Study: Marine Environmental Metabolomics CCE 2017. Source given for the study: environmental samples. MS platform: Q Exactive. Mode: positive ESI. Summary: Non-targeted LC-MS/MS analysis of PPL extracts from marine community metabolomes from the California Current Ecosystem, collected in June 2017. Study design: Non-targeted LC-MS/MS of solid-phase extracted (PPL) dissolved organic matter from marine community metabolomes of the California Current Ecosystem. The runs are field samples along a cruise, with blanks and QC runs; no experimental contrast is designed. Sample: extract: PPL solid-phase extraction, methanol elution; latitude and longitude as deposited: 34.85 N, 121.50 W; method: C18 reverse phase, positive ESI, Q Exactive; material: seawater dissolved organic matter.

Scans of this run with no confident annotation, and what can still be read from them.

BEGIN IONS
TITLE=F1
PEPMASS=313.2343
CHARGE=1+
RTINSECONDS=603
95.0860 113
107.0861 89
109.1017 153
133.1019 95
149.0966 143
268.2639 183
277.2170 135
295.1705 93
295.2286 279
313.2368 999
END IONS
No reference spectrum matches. No formula scored well. Small ions: 109.1017 C8H13+, 107.0861 C8H11+, 95.0860 C7H11+.

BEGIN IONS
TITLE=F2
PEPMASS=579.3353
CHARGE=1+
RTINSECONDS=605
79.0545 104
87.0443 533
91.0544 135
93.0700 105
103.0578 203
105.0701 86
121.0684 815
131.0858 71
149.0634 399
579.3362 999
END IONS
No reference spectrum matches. No formula scored well. Small ions: 131.0858 C10H11+, 105.0701 C8H9+, 93.0700 C7H9+, 91.0544 C7H7+, 87.0443 C4H7O2+, 79.0545 C6H7+.

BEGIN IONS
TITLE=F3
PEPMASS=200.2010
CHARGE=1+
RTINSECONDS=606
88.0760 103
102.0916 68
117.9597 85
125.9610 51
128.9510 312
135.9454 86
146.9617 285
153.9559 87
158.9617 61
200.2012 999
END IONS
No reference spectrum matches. No formula scored well. Small ions: 102.0916 C5H12NO+, 88.0760 C4H10NO+.

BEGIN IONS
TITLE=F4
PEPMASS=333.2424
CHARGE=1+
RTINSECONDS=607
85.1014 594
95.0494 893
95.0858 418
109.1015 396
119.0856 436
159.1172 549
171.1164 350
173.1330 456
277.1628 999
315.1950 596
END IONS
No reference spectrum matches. No formula scored well. Small ions: 173.1330 C13H17+, 119.0856 C9H11+, 109.1015 C8H13+, 95.0858 C7H11+, 95.0494 C6H7O+, 85.1014 C6H13+.

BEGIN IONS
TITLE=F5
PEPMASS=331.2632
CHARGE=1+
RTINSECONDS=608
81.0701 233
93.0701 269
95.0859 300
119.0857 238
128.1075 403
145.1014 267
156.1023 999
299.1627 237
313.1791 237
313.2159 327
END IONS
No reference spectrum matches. No formula scored well. Small ions: 128.1075 C7H14NO+, 119.0857 C9H11+, 95.0859 C7H11+, 93.0701 C7H9+, 81.0701 C6H9+.

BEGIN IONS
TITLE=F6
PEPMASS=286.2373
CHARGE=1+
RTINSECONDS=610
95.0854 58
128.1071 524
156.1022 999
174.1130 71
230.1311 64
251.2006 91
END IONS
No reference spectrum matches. No formula scored well. Small ions: 174.1130 C8H16NO3+, 156.1022 C8H14NO2+, 128.1071 C7H14NO+, 95.0854 C7H11+.

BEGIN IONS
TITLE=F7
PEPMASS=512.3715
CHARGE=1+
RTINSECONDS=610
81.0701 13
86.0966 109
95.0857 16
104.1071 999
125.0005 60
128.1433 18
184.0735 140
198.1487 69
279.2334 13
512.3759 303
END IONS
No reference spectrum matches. No formula scored well. Small ions: 104.1071 C5H14NO+, 86.0966 C5H12N+.

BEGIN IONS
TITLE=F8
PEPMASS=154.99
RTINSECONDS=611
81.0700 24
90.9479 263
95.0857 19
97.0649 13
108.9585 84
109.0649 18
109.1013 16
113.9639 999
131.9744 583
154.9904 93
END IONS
Reads as iron adduct ion (FeC4H7N2O+).

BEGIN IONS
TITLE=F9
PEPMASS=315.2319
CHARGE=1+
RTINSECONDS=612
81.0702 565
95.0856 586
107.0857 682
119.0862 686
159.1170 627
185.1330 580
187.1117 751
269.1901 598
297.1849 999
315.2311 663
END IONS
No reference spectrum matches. No formula scored well. Small ions: 119.0862 C9H11+, 107.0857 C8H11+, 95.0856 C7H11+, 81.0702 C6H9+.

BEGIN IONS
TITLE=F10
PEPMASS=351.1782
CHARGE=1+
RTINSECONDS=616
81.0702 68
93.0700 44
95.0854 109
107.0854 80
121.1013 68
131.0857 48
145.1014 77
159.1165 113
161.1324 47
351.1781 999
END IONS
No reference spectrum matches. No formula scored well. Small ions: 161.1324 C12H17+, 131.0857 C10H11+, 121.1013 C9H13+, 107.0854 C8H11+, 95.0854 C7H11+, 93.0700 C7H9+, 81.0702 C6H9+.

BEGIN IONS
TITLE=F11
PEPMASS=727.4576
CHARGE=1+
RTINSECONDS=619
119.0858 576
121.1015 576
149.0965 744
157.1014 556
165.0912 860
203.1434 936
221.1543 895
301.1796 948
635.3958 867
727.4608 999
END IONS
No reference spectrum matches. No formula scored well. Small ions: 165.0912 C10H13O2+, 149.0965 C10H13O+, 121.1015 C9H13+, 119.0858 C9H11+.

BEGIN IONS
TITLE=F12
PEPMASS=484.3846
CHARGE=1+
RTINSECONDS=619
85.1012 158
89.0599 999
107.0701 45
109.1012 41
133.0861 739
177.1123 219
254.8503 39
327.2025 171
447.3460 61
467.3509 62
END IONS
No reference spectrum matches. No formula scored well. Small ions: 89.0599 C4H9O2+, 85.1012 C6H13+.

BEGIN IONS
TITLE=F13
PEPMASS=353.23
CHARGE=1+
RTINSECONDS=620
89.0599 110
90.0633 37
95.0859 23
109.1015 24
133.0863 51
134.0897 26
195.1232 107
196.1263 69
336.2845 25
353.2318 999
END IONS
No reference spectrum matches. No formula scored well. Small ions: 109.1015 C8H13+, 95.0859 C7H11+, 89.0599 C4H9O2+.

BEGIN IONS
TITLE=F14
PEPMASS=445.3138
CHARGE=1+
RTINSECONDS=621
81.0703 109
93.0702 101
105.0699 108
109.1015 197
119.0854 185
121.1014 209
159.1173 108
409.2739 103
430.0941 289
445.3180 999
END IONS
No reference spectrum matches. No formula scored well. Small ions: 121.1014 C9H13+, 119.0854 C9H11+, 109.1015 C8H13+, 105.0699 C8H9+, 93.0702 C7H9+, 81.0703 C6H9+.

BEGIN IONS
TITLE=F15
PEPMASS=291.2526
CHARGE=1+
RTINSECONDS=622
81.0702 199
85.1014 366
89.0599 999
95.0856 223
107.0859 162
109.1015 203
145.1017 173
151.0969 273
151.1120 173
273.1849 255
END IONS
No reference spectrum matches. No formula scored well. Small ions: 151.0969 C6H15O4+, 89.0599 C4H9O2+, 85.1014 C6H13+, 81.0702 C6H9+.

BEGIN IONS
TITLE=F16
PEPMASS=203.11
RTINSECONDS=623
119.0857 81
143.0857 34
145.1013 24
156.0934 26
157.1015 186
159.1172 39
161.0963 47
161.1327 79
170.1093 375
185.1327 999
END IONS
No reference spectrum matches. No formula scored well.

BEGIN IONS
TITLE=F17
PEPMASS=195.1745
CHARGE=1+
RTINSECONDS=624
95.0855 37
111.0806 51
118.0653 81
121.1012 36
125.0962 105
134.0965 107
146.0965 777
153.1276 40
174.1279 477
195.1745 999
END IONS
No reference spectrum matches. No formula scored well. Small ions: 153.1276 C10H17O+, 125.0962 C8H13O+, 111.0806 C7H11O+.

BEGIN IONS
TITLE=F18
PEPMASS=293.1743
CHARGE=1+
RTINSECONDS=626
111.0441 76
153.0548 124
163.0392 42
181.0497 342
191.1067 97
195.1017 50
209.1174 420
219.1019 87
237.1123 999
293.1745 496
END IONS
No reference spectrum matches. No formula scored well. Small ions: 153.0548 C8H9O3+, 111.0441 C6H7O2+.

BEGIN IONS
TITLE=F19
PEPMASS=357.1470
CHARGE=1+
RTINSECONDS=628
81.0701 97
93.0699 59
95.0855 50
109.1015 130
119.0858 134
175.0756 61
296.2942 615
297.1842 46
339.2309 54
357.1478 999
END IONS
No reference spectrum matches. No formula scored well. Small ions: 119.0858 C9H11+, 109.1015 C8H13+, 95.0855 C7H11+, 93.0699 C7H9+, 81.0701 C6H9+.

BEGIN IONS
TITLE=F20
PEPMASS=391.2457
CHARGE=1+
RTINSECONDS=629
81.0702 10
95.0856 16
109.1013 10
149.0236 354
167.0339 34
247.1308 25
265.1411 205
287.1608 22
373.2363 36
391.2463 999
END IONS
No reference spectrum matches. No formula scored well.

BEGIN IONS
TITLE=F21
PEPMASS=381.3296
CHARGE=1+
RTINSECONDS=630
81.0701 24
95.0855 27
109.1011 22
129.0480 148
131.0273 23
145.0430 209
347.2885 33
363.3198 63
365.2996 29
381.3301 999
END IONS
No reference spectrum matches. No formula scored well. Small ions: 109.1011 C8H13+, 95.0855 C7H11+, 81.0701 C6H9+.

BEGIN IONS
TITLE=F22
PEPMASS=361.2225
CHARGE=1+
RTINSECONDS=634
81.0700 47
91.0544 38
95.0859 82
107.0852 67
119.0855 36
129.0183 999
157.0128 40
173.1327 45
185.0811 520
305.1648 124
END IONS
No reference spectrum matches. No formula scored well. Small ions: 129.0183 C5H5O4+, 107.0852 C8H11+, 95.0859 C7H11+.

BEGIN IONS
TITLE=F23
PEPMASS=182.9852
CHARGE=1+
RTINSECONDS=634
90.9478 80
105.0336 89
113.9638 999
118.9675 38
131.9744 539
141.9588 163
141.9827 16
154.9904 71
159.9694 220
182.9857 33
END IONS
Reads as inorganic or metal-containing ion.

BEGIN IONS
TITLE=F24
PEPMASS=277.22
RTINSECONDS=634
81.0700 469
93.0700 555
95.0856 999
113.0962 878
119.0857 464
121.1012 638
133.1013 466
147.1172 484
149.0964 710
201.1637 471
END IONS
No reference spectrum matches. No formula scored well.

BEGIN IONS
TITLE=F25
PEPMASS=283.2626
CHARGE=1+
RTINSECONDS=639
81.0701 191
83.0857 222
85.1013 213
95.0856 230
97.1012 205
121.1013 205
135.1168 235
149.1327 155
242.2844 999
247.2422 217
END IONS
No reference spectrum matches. No formula scored well. Small ions: 97.1012 C7H13+, 95.0856 C7H11+, 85.1013 C6H13+, 83.0857 C6H11+, 81.0701 C6H9+.

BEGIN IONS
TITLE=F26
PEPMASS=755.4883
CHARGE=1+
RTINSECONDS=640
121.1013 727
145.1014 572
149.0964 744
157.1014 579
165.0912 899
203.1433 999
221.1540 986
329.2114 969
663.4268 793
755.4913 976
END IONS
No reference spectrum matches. No formula scored well. Small ions: 165.0912 C10H13O2+, 149.0964 C10H13O+, 121.1013 C9H13+.

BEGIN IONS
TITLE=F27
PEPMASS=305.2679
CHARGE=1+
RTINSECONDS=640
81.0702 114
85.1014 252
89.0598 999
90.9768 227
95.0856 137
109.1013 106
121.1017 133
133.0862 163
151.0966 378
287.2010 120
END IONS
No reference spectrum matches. No formula scored well. Small ions: 151.0966 C6H15O4+, 95.0856 C7H11+, 89.0598 C4H9O2+, 85.1014 C6H13+, 81.0702 C6H9+.

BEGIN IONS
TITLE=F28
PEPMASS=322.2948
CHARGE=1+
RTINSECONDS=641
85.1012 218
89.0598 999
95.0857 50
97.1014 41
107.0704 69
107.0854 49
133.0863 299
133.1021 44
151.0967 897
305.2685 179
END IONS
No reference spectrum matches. No formula scored well. Small ions: 151.0967 C6H15O4+, 107.0704 C4H11O3+, 89.0598 C4H9O2+, 85.1012 C6H13+.

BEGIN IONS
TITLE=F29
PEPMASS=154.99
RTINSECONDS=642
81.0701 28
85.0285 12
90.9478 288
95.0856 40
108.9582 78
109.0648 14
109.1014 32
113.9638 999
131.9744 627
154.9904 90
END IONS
Reads as iron adduct ion (FeC4H7N2O+).

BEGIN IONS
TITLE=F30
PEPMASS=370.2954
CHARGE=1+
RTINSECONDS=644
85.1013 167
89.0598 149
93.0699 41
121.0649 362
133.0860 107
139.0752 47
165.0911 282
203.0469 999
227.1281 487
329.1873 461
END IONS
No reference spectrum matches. No formula scored well. Small ions: 121.0649 C8H9O+, 89.0598 C4H9O2+, 85.1013 C6H13+.

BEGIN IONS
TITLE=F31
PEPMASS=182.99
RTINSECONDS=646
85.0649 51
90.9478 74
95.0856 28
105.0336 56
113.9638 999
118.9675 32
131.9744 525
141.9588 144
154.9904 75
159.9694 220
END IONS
Reads as inorganic or metal-containing ion.

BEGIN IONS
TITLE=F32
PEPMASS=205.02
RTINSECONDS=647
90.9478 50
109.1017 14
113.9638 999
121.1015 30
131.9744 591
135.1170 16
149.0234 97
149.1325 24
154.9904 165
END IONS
Reads as inorganic or metal-containing ion.

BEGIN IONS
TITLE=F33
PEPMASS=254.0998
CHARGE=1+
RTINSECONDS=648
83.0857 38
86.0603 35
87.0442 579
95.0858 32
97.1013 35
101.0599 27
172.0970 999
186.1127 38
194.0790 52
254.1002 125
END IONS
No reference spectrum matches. No formula scored well. Small ions: 172.0970 C8H14NO3+, 87.0442 C4H7O2+.

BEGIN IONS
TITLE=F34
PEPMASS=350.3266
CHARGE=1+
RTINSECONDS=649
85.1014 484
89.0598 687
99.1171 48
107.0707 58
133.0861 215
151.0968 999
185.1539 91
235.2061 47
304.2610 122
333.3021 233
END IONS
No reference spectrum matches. No formula scored well. Small ions: 151.0968 C6H15O4+, 107.0707 C4H11O3+, 89.0598 C4H9O2+, 85.1014 C6H13+.
